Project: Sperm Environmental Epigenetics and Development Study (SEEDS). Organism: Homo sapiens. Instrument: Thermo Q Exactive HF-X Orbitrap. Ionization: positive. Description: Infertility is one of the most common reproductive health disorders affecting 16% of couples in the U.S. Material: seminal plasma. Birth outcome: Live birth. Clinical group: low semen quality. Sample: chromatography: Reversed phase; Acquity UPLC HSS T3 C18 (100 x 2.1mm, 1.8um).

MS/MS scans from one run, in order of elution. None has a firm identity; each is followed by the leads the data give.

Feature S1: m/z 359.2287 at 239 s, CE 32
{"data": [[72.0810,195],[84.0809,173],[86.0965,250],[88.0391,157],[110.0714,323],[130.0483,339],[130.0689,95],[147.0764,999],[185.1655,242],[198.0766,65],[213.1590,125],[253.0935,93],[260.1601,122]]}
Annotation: C16H31N4O5+; most likely C16H30N4O5 as [M+H]+. No structure assigned. Likely class: Polypeptides. Estimated probability 0.95. The spectrum may be mixed.
Peaks: 72.0810 C4H10N+ | 84.0809 C5H10N+ | 86.0965 C5H12N+ | 88.0391 C3H6NO2+ | 110.0714 C5H8N3+ | 147.0764 C5H11N2O3+ | 185.1655 C10H21N2O+ | 198.0766 C9H12NO4+ | 213.1590 C11H21N2O2+ | 260.1601 C11H22N3O4+ (loss of C5H9NO)
Chance of each structure for C16H30N4O5 [M+H]+: Val-Leu-Gln, CC(C)CC(NC(=O)C(N)C(C)C)C(=O)NC(CCC(N)=O)C(=O)O 0.21 | Val-Ile-Gln, CCC(C)C(NC(=O)C(N)C(C)C)C(=O)NC(CCC(N)=O)C(=O)O 0.12 | not listed 0.67

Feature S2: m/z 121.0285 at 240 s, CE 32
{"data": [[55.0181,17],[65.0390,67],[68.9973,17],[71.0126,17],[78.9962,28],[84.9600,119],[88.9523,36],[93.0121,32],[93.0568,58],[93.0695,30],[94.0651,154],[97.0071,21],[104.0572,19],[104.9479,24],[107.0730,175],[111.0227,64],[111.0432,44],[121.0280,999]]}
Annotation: Tentative composition C7H5O2+. The spectrum may be mixed.

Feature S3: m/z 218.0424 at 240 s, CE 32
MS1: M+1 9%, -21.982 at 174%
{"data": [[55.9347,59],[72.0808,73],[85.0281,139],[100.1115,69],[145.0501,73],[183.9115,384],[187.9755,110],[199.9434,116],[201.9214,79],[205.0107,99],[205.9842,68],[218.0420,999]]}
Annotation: Ion formula C9H9NNaO4+; adduct and structure open. Another ion of the same compound would help confirm this.

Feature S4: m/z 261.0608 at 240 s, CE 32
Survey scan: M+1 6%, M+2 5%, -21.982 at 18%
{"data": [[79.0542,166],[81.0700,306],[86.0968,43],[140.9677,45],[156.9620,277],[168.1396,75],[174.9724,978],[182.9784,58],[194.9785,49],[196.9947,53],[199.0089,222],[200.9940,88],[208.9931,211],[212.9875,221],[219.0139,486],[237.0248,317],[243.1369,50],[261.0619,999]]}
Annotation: Neutral losses: C3H6 to 219.0139.

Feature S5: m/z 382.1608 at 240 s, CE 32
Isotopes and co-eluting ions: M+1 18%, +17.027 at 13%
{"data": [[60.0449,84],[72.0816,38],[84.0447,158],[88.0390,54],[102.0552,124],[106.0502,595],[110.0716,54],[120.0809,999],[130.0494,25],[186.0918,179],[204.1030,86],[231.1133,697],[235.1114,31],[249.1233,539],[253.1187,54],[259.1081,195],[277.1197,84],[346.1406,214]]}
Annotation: [M+H]+ of C17H23N3O7; a weak lead is Glu-Phe-Ser, NC(CCC(=O)O)C(=O)NC(Cc1ccccc1)C(=O)NC(CO)C(=O)O or something close to it. Likely class: Polypeptides. Estimated probability 0.67.
Peaks: 60.0449 C2H6NO+ | 84.0447 C4H6NO+ | 88.0390 C3H6NO2+ | 102.0552 C4H8NO2+ | 106.0502 C3H8NO3+ | 110.0716 C5H8N3+ | 120.0809 C8H10N+ | 186.0918 C12H12NO+ | 204.1030 C12H14NO2+ | 231.1133 C13H15N2O2+ | 249.1233 C13H17N2O3+ | 253.1187 C12H17N2O4+ | 259.1081 C14H15N2O3+ | 346.1406 C17H20N3O5+ (loss of 2 H2O)
Chance of each structure for C17H23N3O7 [M+H]+: Glu-Phe-Ser, NC(CCC(=O)O)C(=O)NC(Cc1ccccc1)C(=O)NC(CO)C(=O)O 0.67 | not listed 0.33

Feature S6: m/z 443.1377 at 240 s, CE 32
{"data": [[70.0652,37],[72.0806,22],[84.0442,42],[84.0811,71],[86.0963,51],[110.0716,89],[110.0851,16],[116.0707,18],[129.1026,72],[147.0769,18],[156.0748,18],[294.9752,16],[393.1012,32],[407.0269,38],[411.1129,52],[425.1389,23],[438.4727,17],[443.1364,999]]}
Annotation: Neutral losses: CH4O to 411.1129. Fragments with one fitting formula: 147.0769 C5H11N2O3+, 129.1026 C6H13N2O+, 116.0707 C5H10NO2+, 110.0716 C5H8N3+, 86.0963 C5H12N+, 84.0811 C5H10N+, 84.0442 C4H6NO+, 72.0806 C4H10N+, 70.0652 C4H8N+. Often a marker: 110.0716 (histidine immonium), 86.0963 (leucine or isoleucine immonium), 84.0811 (lysine or pipecolate immonium); isomers are possible. The spectrum may be mixed.

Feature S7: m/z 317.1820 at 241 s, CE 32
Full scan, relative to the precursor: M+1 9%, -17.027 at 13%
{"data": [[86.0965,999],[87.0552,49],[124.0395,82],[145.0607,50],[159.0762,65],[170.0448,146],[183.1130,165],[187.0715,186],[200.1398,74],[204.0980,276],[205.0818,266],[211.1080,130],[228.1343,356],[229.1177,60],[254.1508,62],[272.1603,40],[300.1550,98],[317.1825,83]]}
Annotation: [M+H]+ of C13H24N4O5; a weak lead is Leu-Asn-Ala, CC(C)CC(N)C(=O)NC(CC(N)=O)C(=O)NC(C)C(=O)O or something close to it. Likely class: Polypeptides. Estimated probability 0.51.
Peaks: 86.0965 C5H12N+ | 87.0552 C3H7N2O+ | 124.0395 C6H6NO2+ | 145.0607 C5H9N2O3+ | 159.0762 C6H11N2O3+ | 170.0448 C7H8NO4+ | 183.1130 C9H15N2O2+ | 187.0715 C7H11N2O4+ | 200.1398 C9H18N3O2+ | 204.0980 C7H14N3O4+ | 205.0818 C7H13N2O5+ | 211.1080 C10H15N2O3+ | 228.1343 C10H18N3O3+ (loss of C3H7NO2) | 229.1177 C10H17N2O4+ (loss of C3H8N2O) | 254.1508 C12H20N3O3+ (loss of CH5NO2) | 300.1550 C13H22N3O5+ (loss of NH3) | 317.1825 precursor
Chance of each structure for C13H24N4O5 [M+H]+: Leu-Asn-Ala, CC(C)CC(N)C(=O)NC(CC(N)=O)C(=O)NC(C)C(=O)O 0.20 | Ile-Asn-Ala, CCC(C)C(N)C(=O)NC(CC(N)=O)C(=O)NC(C)C(=O)O 0.13 | not listed 0.67

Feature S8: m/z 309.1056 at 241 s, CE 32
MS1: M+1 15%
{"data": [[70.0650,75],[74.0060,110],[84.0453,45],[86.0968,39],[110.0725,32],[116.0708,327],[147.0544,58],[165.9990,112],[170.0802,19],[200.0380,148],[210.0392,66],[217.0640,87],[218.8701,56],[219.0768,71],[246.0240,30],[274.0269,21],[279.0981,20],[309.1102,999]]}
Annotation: Fragments with one fitting formula: 116.0708 C5H10NO2+, 86.0968 C5H12N+, 70.0650 C4H8N+. Often a marker: 70.0650 (proline immonium); isomers are possible.

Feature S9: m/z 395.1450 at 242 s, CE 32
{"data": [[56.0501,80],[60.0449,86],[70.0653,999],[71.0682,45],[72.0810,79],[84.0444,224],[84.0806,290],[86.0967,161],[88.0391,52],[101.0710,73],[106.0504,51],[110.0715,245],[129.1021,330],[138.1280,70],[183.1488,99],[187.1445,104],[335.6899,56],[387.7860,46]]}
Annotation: Ranked ion formulas (unconfirmed): C18H23N2O8+ (score 0.58, explains 81%). The first would be C18H22N2O8 as [M+H]+. Under C18H23N2O8+: fragment formulas: 183.1488 C10H19N2O+, 138.1280 C9H16N+, 129.1021 C6H13N2O+, 106.0504 C3H8NO3+, 101.0710 C4H9N2O+, 88.0391 C3H6NO2+, 86.0967 C5H12N+, 84.0806 C5H10N+, 84.0444 C4H6NO+, 72.0810 C4H10N+, 70.0653 C4H8N+, 60.0449 C2H6NO+, 56.0501 C3H6N+. The spectrum may be mixed.

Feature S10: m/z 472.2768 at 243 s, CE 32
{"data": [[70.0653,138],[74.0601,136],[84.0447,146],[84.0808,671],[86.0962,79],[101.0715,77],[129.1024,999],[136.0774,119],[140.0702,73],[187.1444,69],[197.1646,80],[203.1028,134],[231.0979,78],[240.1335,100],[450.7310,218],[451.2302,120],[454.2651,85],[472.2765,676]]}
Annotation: Tentative composition C21H38N5O7+. Estimated probability 0.76. The spectrum may be mixed.
Peaks: 70.0653 C4H8N+ | 74.0601 C3H8NO+ | 84.0447 C4H6NO+ | 84.0808 C5H10N+ | 86.0962 C5H12N+ | 101.0715 C4H9N2O+ | 129.1024 C6H13N2O+ | 140.0702 C7H10NO2+ | 187.1444 C9H19N2O2+ | 197.1646 C11H21N2O+ | 203.1028 C8H15N2O4+ | 231.0979 C9H15N2O5+ | 240.1335 C11H18N3O3+ | 454.2651 C21H36N5O6+ (loss of H2O) | 472.2765 precursor

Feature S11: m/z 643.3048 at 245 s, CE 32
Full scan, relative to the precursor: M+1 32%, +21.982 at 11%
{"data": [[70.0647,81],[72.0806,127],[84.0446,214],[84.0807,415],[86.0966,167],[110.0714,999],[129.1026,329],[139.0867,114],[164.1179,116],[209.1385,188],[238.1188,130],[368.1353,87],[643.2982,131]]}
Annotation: Fragments with one fitting formula: 164.1179 C9H14N3+, 139.0867 C7H11N2O+, 129.1026 C6H13N2O+, 110.0714 C5H8N3+, 86.0966 C5H12N+, 84.0807 C5H10N+, 84.0446 C4H6NO+, 72.0806 C4H10N+, 70.0647 C4H8N+. Often a marker: 110.0714 (histidine immonium), 86.0966 (leucine or isoleucine immonium), 84.0807 (lysine or pipecolate immonium); isomers are possible.

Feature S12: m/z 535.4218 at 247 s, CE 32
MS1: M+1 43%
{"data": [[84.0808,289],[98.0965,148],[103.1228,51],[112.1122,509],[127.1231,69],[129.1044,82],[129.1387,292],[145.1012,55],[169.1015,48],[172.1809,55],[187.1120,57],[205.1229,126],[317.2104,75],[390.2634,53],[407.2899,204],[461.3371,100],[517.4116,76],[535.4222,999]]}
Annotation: Tentative composition C30H55N4O4+. Estimated probability 0.81.
Peaks: 84.0808 C5H10N+ | 98.0965 C6H12N+ | 103.1228 C5H15N2+ | 112.1122 C7H14N+ | 127.1231 C7H15N2+ | 129.1387 C7H17N2+ | 145.1012 C11H13+ | 169.1015 C13H13+ | 172.1809 C9H22N3+ | 187.1120 C13H15O+ | 205.1229 C13H17O2+ | 390.2634 C23H36NO4+ | 407.2899 C23H39N2O4+ | 461.3371 C27H45N2O4+ (loss of C3H10N2) | 517.4116 C30H53N4O3+ (loss of H2O) | 535.4222 precursor

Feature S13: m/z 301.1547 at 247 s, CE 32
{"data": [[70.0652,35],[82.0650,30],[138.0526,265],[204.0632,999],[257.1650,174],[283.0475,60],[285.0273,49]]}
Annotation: Tentative composition C17H21N2O3+. This spectrum alone may not be enough to confirm it.

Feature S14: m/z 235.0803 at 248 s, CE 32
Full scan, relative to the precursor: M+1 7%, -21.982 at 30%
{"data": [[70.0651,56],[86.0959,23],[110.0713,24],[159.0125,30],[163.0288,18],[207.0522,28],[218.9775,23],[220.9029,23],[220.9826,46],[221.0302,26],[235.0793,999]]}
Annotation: Ion formula C8H12N4NaO3+; adduct and structure open. Another ion of the same compound would help confirm this.

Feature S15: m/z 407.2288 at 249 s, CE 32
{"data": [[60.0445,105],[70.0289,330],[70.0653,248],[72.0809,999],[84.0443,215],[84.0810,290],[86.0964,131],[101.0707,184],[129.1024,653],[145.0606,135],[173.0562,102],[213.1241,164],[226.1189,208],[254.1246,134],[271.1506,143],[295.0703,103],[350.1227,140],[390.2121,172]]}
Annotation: C20H31N4O5+; most likely C20H30N4O5 as [M+H]+. No structure assigned. A better scan would help confirm this. Estimated probability 0.92. The spectrum may be mixed.
Peaks: 60.0445 C2H6NO+ | 70.0289 C3H4NO+ | 70.0653 C4H8N+ | 72.0809 C4H10N+ | 84.0443 C4H6NO+ | 84.0810 C5H10N+ | 86.0964 C5H12N+ | 101.0707 C4H9N2O+ | 129.1024 C6H13N2O+ | 145.0606 C5H9N2O3+ | 173.0562 C6H9N2O4+ | 213.1241 C10H17N2O3+ | 226.1189 C10H16N3O3+
Chance of each structure for C20H30N4O5 [M+H]+: O=C(O)C1CCCN1C(=O)C1CCCN1C(=O)C1CCCN1C(=O)C1CCCN1 (in silico) 0.19 | not listed 0.81

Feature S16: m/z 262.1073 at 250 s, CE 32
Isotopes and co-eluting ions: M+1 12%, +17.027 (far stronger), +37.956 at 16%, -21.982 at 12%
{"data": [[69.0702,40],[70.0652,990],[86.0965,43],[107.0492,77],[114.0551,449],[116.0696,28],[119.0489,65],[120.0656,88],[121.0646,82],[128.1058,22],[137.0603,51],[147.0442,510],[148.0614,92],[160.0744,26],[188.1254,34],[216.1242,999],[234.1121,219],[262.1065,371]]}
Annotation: Ion formula C14H16NO4+; adduct and structure open. Likely class: Carboxylic acids and derivatives. Estimated probability 1.00.
Peaks: 69.0702 C5H9+ | 70.0652 C4H8N+ | 107.0492 C7H7O+ | 114.0551 C5H8NO2+ | 119.0489 C8H7O+ | 120.0656 C4H10NO3+ | 121.0646 C8H9O+ | 137.0603 C8H9O2+ | 147.0442 C9H7O2+ | 148.0614 C5H10NO4+ | 234.1121 C13H16NO3+ (loss of CO) | 262.1065 precursor

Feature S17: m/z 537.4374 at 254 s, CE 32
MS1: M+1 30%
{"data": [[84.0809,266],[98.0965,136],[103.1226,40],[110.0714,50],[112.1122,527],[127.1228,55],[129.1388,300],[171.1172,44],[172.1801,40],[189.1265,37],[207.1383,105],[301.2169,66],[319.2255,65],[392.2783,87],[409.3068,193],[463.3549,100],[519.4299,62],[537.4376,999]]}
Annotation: Ranked ion formulas (unconfirmed): C30H57N4O4+ (score 0.20, explains 85%). Fragments with one fitting formula: 171.1172 C13H15+, 129.1388 C7H17N2+, 127.1228 C7H15N2+, 112.1122 C7H14N+, 110.0714 C5H8N3+, 103.1226 C5H15N2+, 98.0965 C6H12N+, 84.0809 C5H10N+. Often a marker: 84.0809 (lysine or pipecolate immonium); isomers are possible.

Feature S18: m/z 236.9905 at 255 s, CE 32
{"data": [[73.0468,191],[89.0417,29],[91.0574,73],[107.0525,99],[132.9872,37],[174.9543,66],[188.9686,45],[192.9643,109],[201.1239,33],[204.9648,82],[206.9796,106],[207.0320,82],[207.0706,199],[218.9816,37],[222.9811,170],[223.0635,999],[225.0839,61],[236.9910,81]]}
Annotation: Reads as siloxane background ion. Estimated probability 0.95. The spectrum may be mixed.

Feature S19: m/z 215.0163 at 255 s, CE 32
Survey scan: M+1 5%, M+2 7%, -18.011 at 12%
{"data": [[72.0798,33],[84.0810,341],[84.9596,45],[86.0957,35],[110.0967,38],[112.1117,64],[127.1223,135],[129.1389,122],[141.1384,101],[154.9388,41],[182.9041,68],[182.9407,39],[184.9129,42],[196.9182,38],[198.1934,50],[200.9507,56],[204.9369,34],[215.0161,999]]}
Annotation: Unassigned.

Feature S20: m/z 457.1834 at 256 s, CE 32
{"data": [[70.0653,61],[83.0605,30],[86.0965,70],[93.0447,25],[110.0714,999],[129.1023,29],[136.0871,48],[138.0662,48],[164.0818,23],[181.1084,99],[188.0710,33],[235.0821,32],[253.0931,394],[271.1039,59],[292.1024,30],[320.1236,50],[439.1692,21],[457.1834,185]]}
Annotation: Likely NC(Cc1cnc[nH]1)C(=O)NC(CC(=O)O)C(=O)NC(Cc1c[nH]c2ccccc12)C(=O)O or a close isomer (C21H24N6O6, [M+H]+). Estimated probability 0.74. The spectrum may be mixed.
Peaks: 70.0653 C4H8N+ | 86.0965 C5H12N+ | 110.0714 C5H8N3+ | 136.0871 C7H10N3+ | 138.0662 C6H8N3O+ | 181.1084 C8H13N4O+ | 253.0931 C10H13N4O4+ | 271.1039 C10H15N4O5+ | 320.1236 C15H18N3O5+ | 457.1834 precursor
Chance of each structure for C21H24N6O6 [M+H]+: NC(Cc1cnc[nH]1)C(=O)NC(CC(=O)O)C(=O)NC(Cc1c[nH]c2ccccc12)C(=O)O 0.74 | not listed 0.26

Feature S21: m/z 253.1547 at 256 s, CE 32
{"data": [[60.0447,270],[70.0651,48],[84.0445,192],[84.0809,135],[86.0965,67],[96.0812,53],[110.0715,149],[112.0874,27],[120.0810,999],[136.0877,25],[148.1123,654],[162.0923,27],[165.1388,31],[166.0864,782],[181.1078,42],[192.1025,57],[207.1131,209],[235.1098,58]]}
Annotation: Tentative composition C13H21N2O3+. Likely class: Carboxylic acids and derivatives. Estimated probability 0.55. The spectrum may be mixed.
Peaks: 60.0447 C2H6NO+ | 70.0651 C4H8N+ | 84.0445 C4H6NO+ | 84.0809 C5H10N+ | 86.0965 C5H12N+ | 96.0812 C6H10N+ | 120.0810 C8H10N+ | 148.1123 C10H14N+ | 166.0864 C9H12NO2+ (loss of C4H9NO) | 192.1025 C11H14NO2+ (loss of C2H7NO) | 207.1131 C11H15N2O2+ (loss of C2H6O)
Chance of each structure for C13H17NO3 [M+NH4]+: Phe-C4:0, CCCC(=O)NC(Cc1ccccc1)C(=O)O 0.07 | 2-(2-methylpropanoylamino)-3-phenylpropanoic acid, CC(C)C(=O)NC(Cc1ccccc1)C(=O)O 0.07 | not listed 0.86

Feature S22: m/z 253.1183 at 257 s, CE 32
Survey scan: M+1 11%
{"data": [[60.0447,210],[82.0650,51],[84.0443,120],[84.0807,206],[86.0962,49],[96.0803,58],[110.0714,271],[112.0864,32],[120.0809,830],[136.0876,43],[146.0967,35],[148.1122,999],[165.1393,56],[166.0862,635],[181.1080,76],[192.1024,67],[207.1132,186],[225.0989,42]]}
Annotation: [M+H]+ of C12H16N2O4; a weak lead is Ser-phe, NC(CO)C(=O)NC(Cc1ccccc1)C(=O)O or something close to it. Likely class: Carboxylic acids and derivatives. Estimated probability 0.57.
Peaks: 60.0447 C2H6NO+ | 82.0650 C5H8N+ | 84.0443 C4H6NO+ | 84.0807 C5H10N+ | 86.0962 C5H12N+ | 96.0803 C6H10N+ | 120.0809 C8H10N+ | 148.1122 C10H14N+ | 165.1393 C10H17N2+ (loss of C2O4) | 166.0862 C9H12NO2+ (loss of C3H5NO2) | 192.1024 C11H14NO2+ (loss of CH3NO2) | 207.1132 C11H15N2O2+ (loss of CH2O2)
Chance of each structure for C12H16N2O4 [M+H]+: Ser-phe, NC(CO)C(=O)NC(Cc1ccccc1)C(=O)O 0.57 | not listed 0.43

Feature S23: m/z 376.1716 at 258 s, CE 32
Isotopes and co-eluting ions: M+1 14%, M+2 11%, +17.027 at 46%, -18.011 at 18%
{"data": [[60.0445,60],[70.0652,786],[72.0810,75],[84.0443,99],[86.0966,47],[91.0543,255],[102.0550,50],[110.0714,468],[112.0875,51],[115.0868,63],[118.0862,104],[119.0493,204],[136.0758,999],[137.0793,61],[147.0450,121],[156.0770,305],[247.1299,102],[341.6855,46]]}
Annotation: Tentative composition C15H26N3O8+. This spectrum alone may not be enough to confirm it. Estimated probability 0.52.
Peaks: 60.0445 C2H6NO+ | 70.0652 C4H8N+ | 72.0810 C4H10N+ | 84.0443 C4H6NO+ | 86.0966 C5H12N+ | 91.0543 C7H7+ | 102.0550 C4H8NO2+ | 110.0714 C5H8N3+ | 112.0875 C5H10N3+ | 115.0868 C5H11N2O+ | 118.0862 C5H12NO2+ | 119.0493 C8H7O+ | 136.0758 C8H10NO+ | 147.0450 C9H7O2+ | 156.0770 C6H10N3O2+ | 247.1299 C10H19N2O5+

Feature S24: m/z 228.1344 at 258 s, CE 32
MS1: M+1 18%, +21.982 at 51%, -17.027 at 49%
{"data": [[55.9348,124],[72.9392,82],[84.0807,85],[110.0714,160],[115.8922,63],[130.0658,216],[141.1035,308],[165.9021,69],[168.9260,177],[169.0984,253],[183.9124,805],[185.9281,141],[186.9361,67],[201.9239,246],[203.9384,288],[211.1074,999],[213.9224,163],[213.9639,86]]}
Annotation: Tentative composition C10H18N3O3+. This spectrum alone may not be enough to confirm it.

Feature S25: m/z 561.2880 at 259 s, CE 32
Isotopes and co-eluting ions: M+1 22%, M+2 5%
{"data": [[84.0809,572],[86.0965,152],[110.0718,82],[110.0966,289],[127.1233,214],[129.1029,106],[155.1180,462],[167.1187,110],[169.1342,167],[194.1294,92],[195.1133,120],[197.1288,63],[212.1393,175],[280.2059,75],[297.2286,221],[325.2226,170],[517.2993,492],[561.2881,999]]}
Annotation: Ranked ion formulas (unconfirmed): C23H41N6O10+ (score 0.21, explains 100%). Neutral losses: CO2 to 517.2993. Fragments with one fitting formula: 169.1342 C9H17N2O+, 167.1187 C9H15N2O+, 155.1180 C8H15N2O+, 129.1029 C6H13N2O+, 127.1233 C7H15N2+, 110.0966 C7H12N+, 86.0965 C5H12N+, 84.0809 C5H10N+. Often a marker: 86.0965 (leucine or isoleucine immonium), 84.0809 (lysine or pipecolate immonium); isomers are possible.
